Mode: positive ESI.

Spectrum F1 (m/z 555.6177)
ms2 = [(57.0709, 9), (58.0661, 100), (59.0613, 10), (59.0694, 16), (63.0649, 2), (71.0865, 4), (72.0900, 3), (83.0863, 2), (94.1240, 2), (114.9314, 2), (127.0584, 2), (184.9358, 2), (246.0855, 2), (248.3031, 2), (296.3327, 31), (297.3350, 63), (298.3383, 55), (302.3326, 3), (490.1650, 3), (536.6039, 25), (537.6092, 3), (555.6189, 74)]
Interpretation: Low-mass fragments fit 59.0613 C2H7N2+, 58.0661 C3H8N+, 57.0709 C4H9+. Elutes at 11.1 min.

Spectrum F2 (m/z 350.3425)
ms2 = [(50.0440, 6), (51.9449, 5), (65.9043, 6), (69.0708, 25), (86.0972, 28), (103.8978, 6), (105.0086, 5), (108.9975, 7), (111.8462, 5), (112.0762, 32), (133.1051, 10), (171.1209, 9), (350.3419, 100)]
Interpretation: Ion C23H44NO+, likely [M+H]+ of C23H43NO; structure open. Confidence 0.92. Elutes at 12.0 min.
Fragment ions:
  69.0708 C5H9+
  86.0972 C5H12N+
  112.0762 C6H10NO+
  350.3419 C23H44NO+ precursor

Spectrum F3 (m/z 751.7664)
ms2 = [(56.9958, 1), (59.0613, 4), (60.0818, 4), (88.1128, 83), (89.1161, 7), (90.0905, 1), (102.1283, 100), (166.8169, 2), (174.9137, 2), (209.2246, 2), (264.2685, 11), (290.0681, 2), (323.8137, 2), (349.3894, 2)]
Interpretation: Best ion formula, uncertain: C48H99N2O3+. This scan alone may not settle the call. Confidence 0.72. Elutes at 12.0 min.
Fragment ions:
  88.1128 C5H14N+
  102.1283 C6H16N+

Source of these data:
Sample origin: Homo sapiens
Run details: extract: chloroform/methanol (2:1); material: plasma; method: positive mode (ESI+)
Title: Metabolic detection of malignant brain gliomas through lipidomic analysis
Keywords: Malignant brain gliomas, Lipidomics
MassIVE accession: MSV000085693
